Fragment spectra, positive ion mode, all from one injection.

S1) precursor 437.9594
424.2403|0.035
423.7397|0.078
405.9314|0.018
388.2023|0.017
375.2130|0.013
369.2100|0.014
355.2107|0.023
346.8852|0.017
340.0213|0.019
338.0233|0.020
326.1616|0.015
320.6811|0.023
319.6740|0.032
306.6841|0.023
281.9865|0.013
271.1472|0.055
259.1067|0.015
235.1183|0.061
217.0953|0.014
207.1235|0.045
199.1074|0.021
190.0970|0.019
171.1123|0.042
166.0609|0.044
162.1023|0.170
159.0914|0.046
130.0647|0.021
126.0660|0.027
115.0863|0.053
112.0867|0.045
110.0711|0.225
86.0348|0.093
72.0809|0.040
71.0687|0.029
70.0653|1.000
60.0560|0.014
Small ions: 162.1023 C9H12N3+, 115.0863 C5H11N2O+, 110.0711 C5H8N3+, 70.0653 C4H8N+. Formula: undetermined. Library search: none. tR 127 s.

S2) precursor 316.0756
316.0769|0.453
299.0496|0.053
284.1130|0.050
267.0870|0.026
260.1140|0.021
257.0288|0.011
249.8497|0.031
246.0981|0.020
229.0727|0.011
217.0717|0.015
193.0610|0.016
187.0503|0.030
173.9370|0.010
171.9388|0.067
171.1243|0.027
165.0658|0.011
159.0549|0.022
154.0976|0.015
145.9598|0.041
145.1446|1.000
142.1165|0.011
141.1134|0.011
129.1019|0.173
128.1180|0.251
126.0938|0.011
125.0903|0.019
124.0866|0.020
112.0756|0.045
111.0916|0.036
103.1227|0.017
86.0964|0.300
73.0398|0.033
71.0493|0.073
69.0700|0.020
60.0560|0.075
Small ions: 86.0964 C5H12N+, 71.0493 C4H7O+. Formula: undetermined. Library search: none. tR 128 s.

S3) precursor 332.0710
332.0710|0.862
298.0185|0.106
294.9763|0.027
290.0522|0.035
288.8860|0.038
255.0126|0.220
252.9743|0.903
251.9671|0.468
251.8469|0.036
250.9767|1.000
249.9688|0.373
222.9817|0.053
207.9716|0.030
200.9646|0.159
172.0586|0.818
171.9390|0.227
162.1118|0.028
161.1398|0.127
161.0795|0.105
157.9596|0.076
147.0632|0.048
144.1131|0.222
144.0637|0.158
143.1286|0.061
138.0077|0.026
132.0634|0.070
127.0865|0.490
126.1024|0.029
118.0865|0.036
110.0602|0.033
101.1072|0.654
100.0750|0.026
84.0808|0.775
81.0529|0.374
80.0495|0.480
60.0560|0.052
Small ions: 127.0865 C6H11N2O+, 101.1072 C5H13N2+, 84.0808 C5H10N+, 80.0495 C5H6N+. Formula: undetermined. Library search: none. tR 113 s.

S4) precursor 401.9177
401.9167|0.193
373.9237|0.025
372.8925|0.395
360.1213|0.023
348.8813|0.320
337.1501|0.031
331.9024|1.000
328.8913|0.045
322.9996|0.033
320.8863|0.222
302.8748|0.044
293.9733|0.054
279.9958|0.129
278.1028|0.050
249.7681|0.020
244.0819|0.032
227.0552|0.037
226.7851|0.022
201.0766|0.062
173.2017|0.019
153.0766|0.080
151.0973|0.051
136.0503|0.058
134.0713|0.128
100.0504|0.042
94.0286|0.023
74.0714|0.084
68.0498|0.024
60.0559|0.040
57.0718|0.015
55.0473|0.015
Small ions: 153.0766 C6H9N4O+, 151.0973 C7H11N4+, 134.0713 C7H8N3+, 74.0714 C2H8N3+. Formula: undetermined. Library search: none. tR 126 s.

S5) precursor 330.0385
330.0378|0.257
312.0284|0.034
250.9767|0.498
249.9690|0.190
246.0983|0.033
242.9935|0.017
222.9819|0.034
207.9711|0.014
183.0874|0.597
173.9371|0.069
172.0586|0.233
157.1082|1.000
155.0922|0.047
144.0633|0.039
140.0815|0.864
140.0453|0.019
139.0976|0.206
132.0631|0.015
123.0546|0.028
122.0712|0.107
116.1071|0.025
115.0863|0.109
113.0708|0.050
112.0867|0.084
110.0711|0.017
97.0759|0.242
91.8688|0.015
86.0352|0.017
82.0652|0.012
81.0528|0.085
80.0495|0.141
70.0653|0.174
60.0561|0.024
Small ions: 140.0815 C6H10N3O+, 122.0712 C6H8N3+, 115.0863 C5H11N2O+, 113.0708 C5H9N2O+, 112.0867 C5H10N3+, 97.0759 C5H9N2+, 80.0495 C5H6N+, 70.0653 C4H8N+. Formula: undetermined. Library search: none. tR 112 s.

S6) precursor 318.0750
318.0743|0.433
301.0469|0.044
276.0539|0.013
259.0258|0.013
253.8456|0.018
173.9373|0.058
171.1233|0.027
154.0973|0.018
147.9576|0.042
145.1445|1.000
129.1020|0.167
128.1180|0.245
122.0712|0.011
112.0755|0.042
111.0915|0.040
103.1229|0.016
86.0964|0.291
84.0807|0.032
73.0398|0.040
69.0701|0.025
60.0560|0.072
Small ions: 129.1020 C6H13N2O+, 128.1180 C6H14N3+, 86.0964 C5H12N+. Formula: undetermined. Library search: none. tR 118 s.

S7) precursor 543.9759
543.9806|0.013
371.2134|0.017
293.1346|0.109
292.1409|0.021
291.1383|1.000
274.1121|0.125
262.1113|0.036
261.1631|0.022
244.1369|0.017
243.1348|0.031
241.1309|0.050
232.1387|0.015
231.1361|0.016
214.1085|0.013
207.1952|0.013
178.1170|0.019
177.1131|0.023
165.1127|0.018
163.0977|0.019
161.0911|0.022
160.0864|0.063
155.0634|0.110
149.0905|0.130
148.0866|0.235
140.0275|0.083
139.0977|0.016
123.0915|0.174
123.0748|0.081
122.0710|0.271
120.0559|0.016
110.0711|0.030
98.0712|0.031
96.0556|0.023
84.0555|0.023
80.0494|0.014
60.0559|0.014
Small ions: 160.0864 C9H10N3+, 148.0866 C8H10N3+, 123.0915 C7H11N2+, 122.0710 C6H8N3+. Formula: undetermined. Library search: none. tR 117 s.

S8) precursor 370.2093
370.2092|0.256 [C17H24N9O+ (precursor)]
353.1836|0.055 [C17H21N8O+]
341.1827|0.051 [C16H21N8O+]
311.1609|0.117 [C16H19N6O+]
287.1613|0.013
277.1878|0.035
260.1615|0.067 [C12H18N7+]
258.1345|0.057 [C13H16N5O+]
248.1616|0.048 [C11H18N7+]
244.1189|0.022
243.1350|0.081 [C12H15N6+]
231.1349|0.081 [C11H15N6+]
218.1396|0.063 [C11H16N5+]
214.1084|0.034
201.1131|0.137 [C11H13N4+]
189.1129|0.055 [C10H13N4+]
184.0868|0.017
177.1131|0.095
172.0864|0.017
165.1134|0.040 [C8H13N4+]
163.0976|0.031
160.0867|0.085 [C9H10N3+]
159.0914|0.013
148.0866|1.000 [C8H10N3+]
146.0709|0.010
136.0868|0.049 [C7H10N3+]
134.0710|0.027
122.0711|0.098 [C6H8N3+]
110.0710|0.021
98.0712|0.071 [C4H8N3+]
96.0555|0.060 [C4H6N3+]
84.0556|0.060 [C3H6N3+]
80.0497|0.011
60.0559|0.034
Likely formula C17H23N9O ([M+H]+, ion C17H24N9O+). Class: Carboxylic acids and derivatives. Confidence 0.81. tR 129 s.

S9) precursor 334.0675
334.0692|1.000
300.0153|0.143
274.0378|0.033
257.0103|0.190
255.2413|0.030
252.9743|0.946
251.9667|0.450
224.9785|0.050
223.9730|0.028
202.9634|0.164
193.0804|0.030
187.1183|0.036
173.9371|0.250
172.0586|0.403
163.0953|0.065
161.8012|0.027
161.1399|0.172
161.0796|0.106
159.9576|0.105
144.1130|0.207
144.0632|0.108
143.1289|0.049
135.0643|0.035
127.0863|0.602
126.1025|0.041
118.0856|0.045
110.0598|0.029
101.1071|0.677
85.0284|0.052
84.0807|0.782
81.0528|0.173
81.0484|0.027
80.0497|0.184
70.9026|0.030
Small ions: 127.0863 C6H11N2O+, 101.1071 C5H13N2+, 85.0284 C4H5O2+, 84.0807 C5H10N+, 80.0497 C5H6N+. Formula: undetermined. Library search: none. tR 113 s.

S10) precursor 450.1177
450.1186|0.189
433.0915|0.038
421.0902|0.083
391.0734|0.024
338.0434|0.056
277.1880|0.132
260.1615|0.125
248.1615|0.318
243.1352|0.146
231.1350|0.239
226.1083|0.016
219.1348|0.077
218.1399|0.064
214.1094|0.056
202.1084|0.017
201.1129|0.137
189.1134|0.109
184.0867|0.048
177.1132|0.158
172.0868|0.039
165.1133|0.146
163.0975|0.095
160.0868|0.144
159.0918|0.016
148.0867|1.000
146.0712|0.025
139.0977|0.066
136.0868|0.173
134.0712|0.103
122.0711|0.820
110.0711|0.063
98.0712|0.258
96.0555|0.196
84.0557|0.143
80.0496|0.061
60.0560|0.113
Small ions: 165.1133 C8H13N4+, 163.0975 C8H11N4+, 160.0868 C9H10N3+, 148.0867 C8H10N3+, 139.0977 C6H11N4+, 136.0868 C7H10N3+, 134.0712 C7H8N3+, 122.0711 C6H8N3+, 110.0711 C5H8N3+, 98.0712 C4H8N3+, 96.0555 C4H6N3+, 84.0557 C3H6N3+, 80.0496 C5H6N+. Formula: undetermined. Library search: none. tR 130 s.

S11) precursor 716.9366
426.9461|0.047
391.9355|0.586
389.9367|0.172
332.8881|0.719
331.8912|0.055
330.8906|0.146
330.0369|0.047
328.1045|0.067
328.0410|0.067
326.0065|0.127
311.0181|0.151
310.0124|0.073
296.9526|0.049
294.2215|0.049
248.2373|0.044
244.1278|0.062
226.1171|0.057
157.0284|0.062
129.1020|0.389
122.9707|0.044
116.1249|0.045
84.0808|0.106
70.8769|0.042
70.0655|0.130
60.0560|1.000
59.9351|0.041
Small ions: 129.1020 C6H13N2O+, 84.0808 C5H10N+, 70.0655 C4H8N+. Formula: undetermined. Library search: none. tR 126 s.

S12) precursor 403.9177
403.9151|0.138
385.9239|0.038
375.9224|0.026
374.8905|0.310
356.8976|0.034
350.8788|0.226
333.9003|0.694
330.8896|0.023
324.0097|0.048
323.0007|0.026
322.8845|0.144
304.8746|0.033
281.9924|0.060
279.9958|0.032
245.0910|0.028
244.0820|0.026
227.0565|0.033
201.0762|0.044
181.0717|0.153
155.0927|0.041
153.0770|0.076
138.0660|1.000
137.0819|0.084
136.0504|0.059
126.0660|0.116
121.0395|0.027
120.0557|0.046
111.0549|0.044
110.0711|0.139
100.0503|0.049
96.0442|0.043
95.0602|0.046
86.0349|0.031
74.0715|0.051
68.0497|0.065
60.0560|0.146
Small ions: 153.0770 C6H9N4O+, 138.0660 C6H8N3O+, 137.0819 C6H9N4+, 126.0660 C5H8N3O+, 110.0711 C5H8N3+, 74.0715 C2H8N3+, 68.0497 C4H6N+. Formula: undetermined. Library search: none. tR 122 s.

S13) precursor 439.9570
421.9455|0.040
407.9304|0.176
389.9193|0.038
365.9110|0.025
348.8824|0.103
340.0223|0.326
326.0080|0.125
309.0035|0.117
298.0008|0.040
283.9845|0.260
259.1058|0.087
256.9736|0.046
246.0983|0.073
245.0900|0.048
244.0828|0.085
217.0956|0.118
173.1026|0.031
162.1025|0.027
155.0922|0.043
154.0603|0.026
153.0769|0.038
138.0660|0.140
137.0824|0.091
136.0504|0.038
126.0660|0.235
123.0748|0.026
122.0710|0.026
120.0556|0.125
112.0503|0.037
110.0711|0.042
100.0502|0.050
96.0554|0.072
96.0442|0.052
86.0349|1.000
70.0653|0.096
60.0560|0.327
Neutral losses: CH4O to 407.9304. Small ions: 138.0660 C6H8N3O+, 137.0824 C6H9N4+, 126.0660 C5H8N3O+, 120.0556 C6H6N3+, 100.0502 C3H6N3O+, 96.0554 C4H6N3+, 96.0442 C5H6NO+, 70.0653 C4H8N+. Formula: undetermined. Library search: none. tR 128 s.

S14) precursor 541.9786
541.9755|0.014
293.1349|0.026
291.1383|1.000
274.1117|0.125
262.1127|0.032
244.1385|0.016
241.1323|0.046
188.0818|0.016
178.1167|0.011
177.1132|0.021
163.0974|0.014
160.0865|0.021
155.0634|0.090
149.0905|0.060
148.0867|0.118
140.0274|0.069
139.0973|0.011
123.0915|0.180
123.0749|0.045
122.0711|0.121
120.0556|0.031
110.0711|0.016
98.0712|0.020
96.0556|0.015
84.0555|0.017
Small ions: 148.0867 C8H10N3+, 123.0915 C7H11N2+, 122.0711 C6H8N3+. Formula: undetermined. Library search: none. tR 117 s.

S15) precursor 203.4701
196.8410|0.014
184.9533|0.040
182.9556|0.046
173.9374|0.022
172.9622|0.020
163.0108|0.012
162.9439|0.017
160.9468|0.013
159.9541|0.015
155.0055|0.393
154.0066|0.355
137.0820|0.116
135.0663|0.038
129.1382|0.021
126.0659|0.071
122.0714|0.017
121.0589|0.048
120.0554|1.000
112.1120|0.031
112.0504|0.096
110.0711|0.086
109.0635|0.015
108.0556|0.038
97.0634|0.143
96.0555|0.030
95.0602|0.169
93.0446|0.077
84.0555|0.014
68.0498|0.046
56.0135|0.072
Formula: undetermined. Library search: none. tR 112 s.

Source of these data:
Source given for the study: environmental samples
MS platform: Q Exactive
Study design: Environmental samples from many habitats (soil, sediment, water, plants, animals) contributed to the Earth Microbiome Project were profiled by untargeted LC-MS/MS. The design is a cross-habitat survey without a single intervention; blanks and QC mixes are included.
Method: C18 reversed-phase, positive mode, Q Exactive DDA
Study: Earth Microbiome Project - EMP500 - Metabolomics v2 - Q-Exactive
